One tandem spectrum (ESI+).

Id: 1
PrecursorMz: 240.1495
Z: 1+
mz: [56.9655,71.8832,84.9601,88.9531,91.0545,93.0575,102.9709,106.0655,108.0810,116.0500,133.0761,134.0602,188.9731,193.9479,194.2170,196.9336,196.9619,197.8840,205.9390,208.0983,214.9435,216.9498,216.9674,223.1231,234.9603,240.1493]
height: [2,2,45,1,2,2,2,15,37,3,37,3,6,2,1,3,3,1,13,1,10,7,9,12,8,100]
label: [null,null,null,null,"C7H7+",null,null,"C7H8N+","C7H10N+","C8H6N+","C8H9N2+",null,null,null,null,null,null,null,null,null,null,null,null,"C15H15N2+ (loss of NH3)",null,"precursor"]
Annotation: Ion formula C15H18N3+; adduct and structure open. Estimated probability 0.99. Retention time: 3.3 min.

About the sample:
MS platform: Q Exactive Plus
Study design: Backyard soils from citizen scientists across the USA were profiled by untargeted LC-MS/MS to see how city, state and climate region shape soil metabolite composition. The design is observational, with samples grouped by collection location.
Sample: state: MO; setting: city: Blue Springs; extract: methanol/dichloromethane/ethyl acetate/acetonitrile 1:1:1:1; method: C18 reverse phase, positive mode, Q Exactive Plus; material: backyard soil
Title: Universtiy of Oklahoma USA soils 2019
Accession: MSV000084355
